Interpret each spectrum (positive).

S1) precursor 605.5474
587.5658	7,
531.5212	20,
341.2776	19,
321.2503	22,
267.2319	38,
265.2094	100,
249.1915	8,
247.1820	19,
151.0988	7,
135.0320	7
Composition C39H73O4+; not identified further. A better scan would help confirm this. Eluted at 3146 s.

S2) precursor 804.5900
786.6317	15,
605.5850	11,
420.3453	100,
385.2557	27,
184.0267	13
Composition C47H83NO7P+; not identified further. Likely class: Glycerophospholipids. A better scan would help confirm this. Estimated probability 0.98. Eluted at 3155 s.
Fragment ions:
- 605.5850 C40H77O3+
- 420.3453 C26H46NO3+
- 184.0267 C8H9O3P+•

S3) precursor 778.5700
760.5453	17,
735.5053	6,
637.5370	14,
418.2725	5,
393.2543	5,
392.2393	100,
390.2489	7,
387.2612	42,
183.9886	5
Best ion formula, uncertain: C45H81NO7P+. A better scan would help confirm this. Eluted at 3171 s.

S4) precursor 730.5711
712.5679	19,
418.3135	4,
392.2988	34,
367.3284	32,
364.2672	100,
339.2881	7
Best ion formula, uncertain: C41H81NO7P+. Eluted at 3163 s.

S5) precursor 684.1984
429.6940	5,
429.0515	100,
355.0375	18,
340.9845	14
Likely siloxane background ion. A better scan would help confirm this. Estimated probability 0.93. Eluted at 3160 s.

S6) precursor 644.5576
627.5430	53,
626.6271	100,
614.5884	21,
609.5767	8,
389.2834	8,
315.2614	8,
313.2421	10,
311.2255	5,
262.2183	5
Best ion formula, uncertain: C41H74NO4+. A better scan would help confirm this. Much of the strong signal is not assigned to this ion. Eluted at 3172 s.

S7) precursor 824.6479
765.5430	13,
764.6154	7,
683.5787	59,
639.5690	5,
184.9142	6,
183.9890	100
Best ion formula, uncertain: C48H91NO7P+. Eluted at 3184 s.

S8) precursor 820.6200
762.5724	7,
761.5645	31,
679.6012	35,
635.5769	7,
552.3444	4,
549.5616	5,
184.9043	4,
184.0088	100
Best ion formula, uncertain: C48H87NO7P+. A better scan would help confirm this. Eluted at 3108 s.

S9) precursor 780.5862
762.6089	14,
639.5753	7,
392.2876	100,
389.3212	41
Best ion formula, uncertain: C45H83NO7P+. Eluted at 3138 s.

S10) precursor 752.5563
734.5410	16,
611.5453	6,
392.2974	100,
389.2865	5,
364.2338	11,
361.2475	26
Best ion formula, uncertain: C43H79NO7P+. Eluted at 3154 s.

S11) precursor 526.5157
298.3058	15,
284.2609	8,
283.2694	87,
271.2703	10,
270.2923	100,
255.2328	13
Composition C33H68NO3+; not identified further. A better scan would help confirm this. Eluted at 3165 s.

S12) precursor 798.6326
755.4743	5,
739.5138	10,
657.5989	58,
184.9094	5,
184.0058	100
Best ion formula, uncertain: C46H89NO7P+. Estimated probability 0.72. Eluted at 3160 s.

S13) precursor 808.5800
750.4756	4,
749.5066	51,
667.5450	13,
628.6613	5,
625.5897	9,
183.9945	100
Tentatively the lipid PC 38:5 (C46H82NO8P, [M+H]+). A better scan would help confirm this. Estimated probability 0.66. Eluted at 3102 s.
Fragment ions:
- 749.5066 C43H74O8P+ loss of C3H9N
- 625.5897 C43H77O2+

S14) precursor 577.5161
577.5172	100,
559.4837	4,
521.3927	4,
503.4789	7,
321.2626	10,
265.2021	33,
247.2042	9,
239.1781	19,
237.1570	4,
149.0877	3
Composition C37H69O4+; not identified further. A better scan would help confirm this. Eluted at 3148 s.

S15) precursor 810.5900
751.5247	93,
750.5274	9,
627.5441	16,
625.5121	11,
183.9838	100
Best ion formula, uncertain: C46H83NO8P+. The selected precursor is its M+2 isotope peak. Estimated probability 0.51. Eluted at 3106 s.

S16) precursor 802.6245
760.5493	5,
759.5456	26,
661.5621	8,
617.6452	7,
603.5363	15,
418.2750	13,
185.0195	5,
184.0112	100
Best ion formula, uncertain: C45H89NO8P+. A better scan would help confirm this. Much of the strong signal is not assigned to this ion. Eluted at 3080 s.

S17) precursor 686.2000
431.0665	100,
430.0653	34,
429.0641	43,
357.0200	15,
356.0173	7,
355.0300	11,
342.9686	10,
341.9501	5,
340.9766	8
Likely siloxane background ion. A better scan would help confirm this. Estimated probability 0.92. Eluted at 3101 s.

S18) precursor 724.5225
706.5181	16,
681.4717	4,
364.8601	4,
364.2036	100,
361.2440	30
Best ion formula, uncertain: C41H75NO7P+. A better scan would help confirm this. Eluted at 3101 s.

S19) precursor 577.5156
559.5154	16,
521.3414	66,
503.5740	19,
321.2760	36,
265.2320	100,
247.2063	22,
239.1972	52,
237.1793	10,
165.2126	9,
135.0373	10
Composition C37H69O4+; not identified further. A better scan would help confirm this. Eluted at 3086 s.

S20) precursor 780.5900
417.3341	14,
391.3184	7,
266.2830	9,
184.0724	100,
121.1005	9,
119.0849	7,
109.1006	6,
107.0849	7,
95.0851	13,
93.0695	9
C45H83NO7P+; most likely C45H82NO7P as [M+H]+. No structure assigned. Likely class: Glycerophospholipids. Estimated probability 0.84. Eluted at 3077 s.
Fragment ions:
- 417.3341 C27H45O3+
- 391.3184 C25H43O3+
- 266.2830 C18H36N+
- 184.0724 C5H15NO4P+
- 121.1005 C9H13+
- 119.0849 C9H11+
- 109.1006 C8H13+
- 107.0849 C8H11+
- 95.0851 C7H11+
- 93.0695 C7H9+

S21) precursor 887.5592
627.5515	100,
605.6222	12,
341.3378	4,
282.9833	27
C45H85NaO13P+; most likely C45H85O13P as [M+Na]+. No structure assigned. A better scan would help confirm this. Estimated probability 0.74. Eluted at 3111 s.
Fragment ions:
- 627.5515 C38H75O6+
- 605.6222 C41H81O2+

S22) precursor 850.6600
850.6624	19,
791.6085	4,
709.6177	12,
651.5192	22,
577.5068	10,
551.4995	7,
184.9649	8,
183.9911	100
Tentatively the lipid PC 42:3 (C50H94NO8P, [M+H-H2O]+). A better scan would help confirm this. Estimated probability 0.66. Eluted at 3173 s.
Fragment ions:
- 850.6624 C50H93NO7P+ (precursor)
- 551.4995 C35H67O4+
- 183.9911 C7H5O4P+•

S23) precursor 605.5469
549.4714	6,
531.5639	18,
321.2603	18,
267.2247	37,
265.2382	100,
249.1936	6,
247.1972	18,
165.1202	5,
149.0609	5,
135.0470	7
Composition C39H73O4+; not identified further. A better scan would help confirm this. Eluted at 3082 s.

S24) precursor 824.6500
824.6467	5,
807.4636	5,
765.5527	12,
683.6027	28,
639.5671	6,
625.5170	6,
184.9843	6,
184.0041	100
Best ion formula, uncertain: C48H91NO7P+. Eluted at 3122 s.

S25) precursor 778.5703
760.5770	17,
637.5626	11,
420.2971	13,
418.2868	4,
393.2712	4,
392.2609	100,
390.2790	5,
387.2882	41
Best ion formula, uncertain: C45H81NO7P+. Estimated probability 0.80. Eluted at 3097 s.
Fragment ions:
- 637.5626 C40H78O3P+
- 390.2790 C27H36NO+
- 387.2882 C25H39O3+

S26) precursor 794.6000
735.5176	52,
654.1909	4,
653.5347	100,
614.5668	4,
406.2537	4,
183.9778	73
Best ion formula, uncertain: C46H85NO7P+. Likely class: Glycerophospholipids. A better scan would help confirm this. Estimated probability 0.76. Eluted at 3181 s.

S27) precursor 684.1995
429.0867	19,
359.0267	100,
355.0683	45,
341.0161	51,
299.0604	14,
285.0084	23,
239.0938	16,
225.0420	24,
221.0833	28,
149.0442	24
Likely siloxane background ion. Estimated probability 0.95. Eluted at 3098 s.

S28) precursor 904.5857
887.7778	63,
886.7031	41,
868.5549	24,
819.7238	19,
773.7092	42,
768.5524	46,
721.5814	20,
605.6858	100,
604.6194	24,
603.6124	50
Best ion formula, uncertain: C47H87NO13P+. A better scan would help confirm this. Eluted at 3126 s.

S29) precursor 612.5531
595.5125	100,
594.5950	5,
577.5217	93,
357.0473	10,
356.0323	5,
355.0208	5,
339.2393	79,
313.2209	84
Best ion formula, uncertain: C37H74NO5+. A better scan would help confirm this. Eluted at 3195 s.

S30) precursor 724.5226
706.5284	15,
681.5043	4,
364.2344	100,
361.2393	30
Best ion formula, uncertain: C41H75NO7P+. Likely class: Glycerophospholipids. A better scan would help confirm this. Estimated probability 0.75. Eluted at 3166 s.
Fragment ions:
- 361.2393 C25H31NO+•

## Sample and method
Sample origin: Homo sapiens
Acquired on: LTQ Orbitrap Velos
Preparation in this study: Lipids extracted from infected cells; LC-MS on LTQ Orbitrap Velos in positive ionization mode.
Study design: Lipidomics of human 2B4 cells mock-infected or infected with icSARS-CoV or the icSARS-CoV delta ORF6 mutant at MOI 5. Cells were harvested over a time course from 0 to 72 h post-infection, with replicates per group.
Dose: MOI 5
Material: cells
Time: 0 h post-infection
Treatment: icSARS-CoV delta ORF6 mutant infection
Strain: 2B4
Method: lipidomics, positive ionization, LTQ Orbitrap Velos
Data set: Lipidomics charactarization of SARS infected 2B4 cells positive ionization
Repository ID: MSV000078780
